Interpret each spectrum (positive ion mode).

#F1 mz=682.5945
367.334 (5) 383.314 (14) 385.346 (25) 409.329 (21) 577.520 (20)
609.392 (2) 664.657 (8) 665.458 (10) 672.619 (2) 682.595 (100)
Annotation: The ion is C41H80NO6+. This scan alone may not settle the call. Confidence 0.97. Elutes at 8.9 min.
Fragment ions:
- 367.334 = C27H43+
- 383.314 = C23H43O4+
- 409.329 = C25H45O4+
- 577.520 = C37H69O4+
- 682.595 = C41H80NO6+ precursor

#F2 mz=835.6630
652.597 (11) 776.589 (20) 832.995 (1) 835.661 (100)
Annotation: Likely the lipid SM 42:2;O2 (C47H93N2O6P, [M+Na]+). Confidence 0.82. Elutes at 8.0 min.
Fragment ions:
- 776.589 = C44H84NNaO6P+ (C3H9N lost)
- 835.661 = C47H93N2NaO6P+ precursor

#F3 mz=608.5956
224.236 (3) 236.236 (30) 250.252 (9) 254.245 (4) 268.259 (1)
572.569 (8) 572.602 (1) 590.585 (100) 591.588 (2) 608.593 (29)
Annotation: Tentatively the lipid Cer 39:1;O2 (C39H77NO3, [M+H]+). Confidence 0.62. Elutes at 8.3 min.
Fragment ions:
- 236.236 = C16H30N+
- 250.252 = C17H32N+
- 590.585 = C39H76NO2+ (H2O lost)
- 608.593 = C39H78NO3+ precursor

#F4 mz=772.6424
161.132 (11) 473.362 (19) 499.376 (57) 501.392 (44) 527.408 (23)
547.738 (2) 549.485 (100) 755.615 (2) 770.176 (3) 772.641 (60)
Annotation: Tentative composition C48H86NO6+. Elutes at 9.3 min.
Fragment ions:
- 161.132 = C12H17+
- 473.362 = C30H49O4+
- 499.376 = C32H51O4+
- 501.392 = C32H53O4+
- 527.408 = C34H55O4+
- 549.485 = C35H65O4+
- 772.641 = C48H86NO6+ precursor

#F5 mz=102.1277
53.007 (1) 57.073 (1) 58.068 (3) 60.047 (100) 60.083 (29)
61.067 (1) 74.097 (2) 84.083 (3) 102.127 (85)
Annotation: Tentative composition C6H16N+. Elutes at 8.0 min.

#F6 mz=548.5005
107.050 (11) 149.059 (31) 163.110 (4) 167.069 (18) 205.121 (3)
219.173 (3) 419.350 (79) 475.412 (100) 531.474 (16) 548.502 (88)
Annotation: [M+NH4]+ of C35H62O3; probably Irganox 1076, CCCCCCCCCCCCCCCCCCOC(=O)CCc1cc(C(C)(C)C)c(O)c(C(C)(C)C)c1 or a near isomer. Confidence 0.77. Elutes at 8.2 min.
Ranked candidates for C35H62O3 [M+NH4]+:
- 77% Irganox 1076, CCCCCCCCCCCCCCCCCCOC(=O)CCc1cc(C(C)(C)C)c(O)c(C(C)(C)C)c1
- 3% octadecyl 3-(2,3-ditert-butyl-4-hydroxyphenyl)propanoate, CCCCCCCCCCCCCCCCCCOC(=O)CCc1ccc(O)c(C(C)(C)C)c1C(C)(C)C
- 20% something else
Fragment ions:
- 107.050 = C7H7O+
- 149.059 = C9H9O2+
- 167.069 = C9H11O3+
- 419.350 = C27H47O3+
- 475.412 = C31H55O3+ (C4H11N lost)
- 531.474 = C35H63O3+ (NH3 lost)
- 548.502 = C35H66NO3+ precursor

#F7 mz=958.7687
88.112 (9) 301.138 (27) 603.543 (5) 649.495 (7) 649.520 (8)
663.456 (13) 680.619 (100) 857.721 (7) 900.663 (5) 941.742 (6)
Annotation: Tentative composition C56H105NNaO9+. Another ion of the same compound would help confirm this. Confidence 0.55. Elutes at 9.3 min.
Fragment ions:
- 88.112 = C5H14N+
- 603.543 = C41H72NaO+
- 649.520 = C36H73O9+
- 941.742 = C56H102NaO9+ (NH3 lost)

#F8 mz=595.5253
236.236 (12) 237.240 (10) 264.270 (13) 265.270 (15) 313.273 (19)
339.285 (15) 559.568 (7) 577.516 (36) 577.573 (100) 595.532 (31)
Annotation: Tentative composition C37H71O5+. Some main peaks are unassigned, so the spectrum may be mixed. Elutes at 8.0 min.

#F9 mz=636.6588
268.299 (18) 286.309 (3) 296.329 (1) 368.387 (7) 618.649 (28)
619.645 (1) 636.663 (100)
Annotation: The ion is C42H86NO2+. Elutes at 9.3 min.

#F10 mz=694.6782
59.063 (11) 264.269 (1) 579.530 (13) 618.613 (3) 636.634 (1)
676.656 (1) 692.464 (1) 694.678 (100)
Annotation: Reads as inorganic or metal-containing ion. Confidence 0.80. Elutes at 8.7 min.

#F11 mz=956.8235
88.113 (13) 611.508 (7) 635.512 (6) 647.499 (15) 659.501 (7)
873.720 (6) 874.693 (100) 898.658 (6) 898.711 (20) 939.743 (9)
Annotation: Ion C60H110NO7+, likely [M+NH4]+ of C60H106O7; structure open. Elutes at 9.8 min.

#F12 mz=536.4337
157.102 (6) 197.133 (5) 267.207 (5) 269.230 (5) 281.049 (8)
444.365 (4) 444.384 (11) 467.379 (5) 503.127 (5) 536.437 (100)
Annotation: No confident match or formula. Elutes at 9.6 min.

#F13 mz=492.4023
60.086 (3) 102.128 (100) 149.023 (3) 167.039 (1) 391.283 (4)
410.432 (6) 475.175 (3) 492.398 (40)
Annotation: Tentative composition C30H54NO4+. Confidence 0.81. Elutes at 8.3 min.

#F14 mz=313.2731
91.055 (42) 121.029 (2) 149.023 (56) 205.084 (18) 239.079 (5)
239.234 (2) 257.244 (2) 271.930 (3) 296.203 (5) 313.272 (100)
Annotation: The ion is C19H37O3+. This scan alone may not settle the call. Elutes at 8.0 min.

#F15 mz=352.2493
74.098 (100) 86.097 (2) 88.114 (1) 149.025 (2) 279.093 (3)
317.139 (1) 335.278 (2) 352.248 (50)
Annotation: Tentative composition C20H34NO4+. This scan alone may not settle the call. Elutes at 8.8 min.

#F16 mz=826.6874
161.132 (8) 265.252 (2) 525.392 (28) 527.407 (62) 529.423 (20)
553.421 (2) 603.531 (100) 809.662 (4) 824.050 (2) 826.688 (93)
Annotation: Tentative composition C52H92NO6+. Elutes at 9.7 min.
Fragment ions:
- 161.132 = C12H17+
- 525.392 = C34H53O4+
- 527.407 = C34H55O4+
- 529.423 = C34H57O4+
- 603.531 = C39H71O4+
- 826.688 = C52H92NO6+ precursor

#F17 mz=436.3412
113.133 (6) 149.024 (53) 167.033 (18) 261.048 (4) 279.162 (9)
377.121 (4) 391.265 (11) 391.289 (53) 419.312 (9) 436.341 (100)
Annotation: The ion is C26H46NO4+. This scan alone may not settle the call. Elutes at 8.6 min.

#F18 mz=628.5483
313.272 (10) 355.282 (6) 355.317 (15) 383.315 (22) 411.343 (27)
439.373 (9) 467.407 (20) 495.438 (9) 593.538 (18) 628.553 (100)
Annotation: The ion is C37H74NO6+. Confidence 1.00. Elutes at 8.3 min.
Fragment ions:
- 313.272 = C19H37O3+
- 355.282 = C21H39O4+
- 383.315 = C23H43O4+
- 467.407 = C29H55O4+
- 495.438 = C31H59O4+
- 628.553 = C37H74NO6+ precursor

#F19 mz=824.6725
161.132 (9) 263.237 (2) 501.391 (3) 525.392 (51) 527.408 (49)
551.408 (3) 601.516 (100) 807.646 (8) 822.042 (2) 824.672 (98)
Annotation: Tentative composition C52H90NO6+. Elutes at 9.4 min.
Fragment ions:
- 161.132 = C12H17+
- 525.392 = C34H53O4+
- 527.408 = C34H55O4+
- 601.516 = C39H69O4+
- 807.646 = C52H87O6+ (NH3 lost)
- 824.672 = C52H90NO6+ precursor

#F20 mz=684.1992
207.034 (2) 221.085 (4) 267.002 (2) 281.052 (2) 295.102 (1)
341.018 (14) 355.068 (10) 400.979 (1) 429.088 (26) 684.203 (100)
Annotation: Reads as siloxane background ion. Confidence 0.95. Elutes at 8.1 min.

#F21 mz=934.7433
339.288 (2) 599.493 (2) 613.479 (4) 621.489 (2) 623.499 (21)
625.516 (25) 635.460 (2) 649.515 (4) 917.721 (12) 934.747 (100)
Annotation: Ion C59H100NO7+, likely [M+NH4]+ of C59H96O7; structure open. Confidence 0.88. Elutes at 9.6 min.
Fragment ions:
- 339.288 = C21H39O3+
- 613.479 = C39H65O5+
- 621.489 = C41H65O4+
- 623.499 = C41H67O4+
- 625.516 = C41H69O4+
- 649.515 = C43H69O4+
- 917.721 = C59H97O7+ (NH3 lost)
- 934.747 = C59H100NO7+ precursor

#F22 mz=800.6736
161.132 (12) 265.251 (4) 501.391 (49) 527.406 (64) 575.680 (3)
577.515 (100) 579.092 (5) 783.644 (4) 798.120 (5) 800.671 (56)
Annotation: Tentative composition C50H90NO6+. Elutes at 9.6 min.
Fragment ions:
- 161.132 = C12H17+
- 501.391 = C32H53O4+
- 527.406 = C34H55O4+
- 577.515 = C37H69O4+
- 783.644 = C50H87O6+ (NH3 lost)
- 800.671 = C50H90NO6+ precursor

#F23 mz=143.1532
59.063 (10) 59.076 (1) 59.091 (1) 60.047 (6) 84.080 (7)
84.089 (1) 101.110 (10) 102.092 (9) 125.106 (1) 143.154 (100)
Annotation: Tentative composition C8H19N2+. This spectrum alone may not be enough to confirm it. Elutes at 8.4 min.

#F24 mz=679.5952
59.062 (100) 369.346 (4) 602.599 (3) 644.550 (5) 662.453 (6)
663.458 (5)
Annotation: The ion is C41H79N2O5+. Another ion of the same compound would help confirm this. Elutes at 8.1 min.

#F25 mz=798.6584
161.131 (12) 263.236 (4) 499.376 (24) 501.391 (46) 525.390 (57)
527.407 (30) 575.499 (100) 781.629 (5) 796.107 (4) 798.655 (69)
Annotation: Tentative composition C50H88NO6+. Elutes at 9.3 min.
Fragment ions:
- 161.131 = C12H17+
- 499.376 = C32H51O4+
- 501.391 = C32H53O4+
- 525.390 = C34H53O4+
- 527.407 = C34H55O4+
- 575.499 = C37H67O4+
- 781.629 = C50H85O6+ (NH3 lost)
- 798.655 = C50H88NO6+ precursor

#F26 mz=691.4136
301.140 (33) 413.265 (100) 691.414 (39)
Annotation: Tentative composition C40H60NaO8+. This scan alone may not settle the call. Confidence 0.89. Elutes at 8.8 min.
Fragment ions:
- 301.140 = C16H22NaO4+
- 413.265 = C24H38NaO4+
- 691.414 = C40H60NaO8+ precursor

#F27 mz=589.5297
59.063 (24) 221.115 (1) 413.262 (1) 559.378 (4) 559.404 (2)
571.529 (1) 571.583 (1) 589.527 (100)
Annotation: Tentative composition C37H69N2O3+. Another ion of the same compound would help confirm this. Elutes at 8.2 min.

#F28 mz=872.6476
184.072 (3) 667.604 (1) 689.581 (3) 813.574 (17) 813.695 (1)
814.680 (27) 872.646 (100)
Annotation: The ion is C50H92NNaO7P+. Elutes at 8.1 min.

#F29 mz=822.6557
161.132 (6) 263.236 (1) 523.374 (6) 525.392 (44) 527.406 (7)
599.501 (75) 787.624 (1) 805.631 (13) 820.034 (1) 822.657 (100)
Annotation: Ion C52H88NO6+, likely [M+NH4]+ of C52H84O6; structure open. Likely class: Glycerolipids. Confidence 0.88. Elutes at 9.2 min.
Fragment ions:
- 161.132 = C12H17+
- 523.374 = C34H51O4+
- 525.392 = C34H53O4+
- 527.406 = C34H55O4+
- 599.501 = C39H67O4+
- 805.631 = C52H85O6+ (NH3 lost)
- 822.657 = C52H88NO6+ precursor

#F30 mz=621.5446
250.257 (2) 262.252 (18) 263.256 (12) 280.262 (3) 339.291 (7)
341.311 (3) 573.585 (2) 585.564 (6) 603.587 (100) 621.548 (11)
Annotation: Tentative composition C39H73O5+. Some main peaks are unassigned, so the spectrum may be mixed. Elutes at 8.1 min.

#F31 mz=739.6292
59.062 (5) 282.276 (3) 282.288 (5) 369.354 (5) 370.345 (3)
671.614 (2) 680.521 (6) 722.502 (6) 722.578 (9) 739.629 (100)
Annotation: Tentative composition C47H83N2O4+. Another ion of the same compound would help confirm this. Elutes at 8.6 min.

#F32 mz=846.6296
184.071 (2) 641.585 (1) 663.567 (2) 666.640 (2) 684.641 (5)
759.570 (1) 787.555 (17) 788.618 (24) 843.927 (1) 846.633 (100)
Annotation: Tentative composition C48H90NNaO7P+. Confidence 0.89. Elutes at 8.1 min.
Fragment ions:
- 666.640 = C42H84NO4+
- 787.555 = C45H81NaO7P+ (C3H9N lost)
- 846.633 = C48H90NNaO7P+ precursor

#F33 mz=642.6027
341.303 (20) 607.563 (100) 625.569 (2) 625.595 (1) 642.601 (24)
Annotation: Tentative composition C39H80NO5+. Elutes at 8.9 min.
Fragment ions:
- 341.303 = C21H41O3+
- 607.563 = C39H75O4+ (H2O + NH3 lost)
- 642.601 = C39H80NO5+ precursor

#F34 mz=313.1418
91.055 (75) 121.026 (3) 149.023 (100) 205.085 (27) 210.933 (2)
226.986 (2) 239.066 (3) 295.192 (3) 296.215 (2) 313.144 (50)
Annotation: [M+H]+ of C19H20O4; probably Benzyl butyl phthalate, CCCCOC(=O)c1ccccc1C(=O)OCc1ccccc1 or a near isomer. Confidence 0.81. Elutes at 8.8 min.
Ranked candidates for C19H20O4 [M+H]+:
- 45% Benzyl butyl phthalate, CCCCOC(=O)c1ccccc1C(=O)OCc1ccccc1
- 55% something else
Fragment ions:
- 91.055 = C7H7+
- 149.023 = C8H5O3+
- 205.085 = C12H13O3+
- 313.144 = C19H21O4+ precursor

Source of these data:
Organism or sample type: Homo sapiens
Study design: Serum from people with fatty liver disease (NAFLD/NASH) was collected at baseline and after 1 and 12 months of subcutaneous leptin treatment. The study asks how the serum metabolome changes during leptin administration.
Sample metadata: clinical group: fatty liver disease (NAFLD); treatment: subcutaneous leptin; material: serum; method: positive mode QTOF; time: 12 months
Study: Metabolomics Workbench ST000677 - GNPS - Nonalcoholic steatohepatitis (NASH) changes with S.Q. Leptin administrations
MassIVE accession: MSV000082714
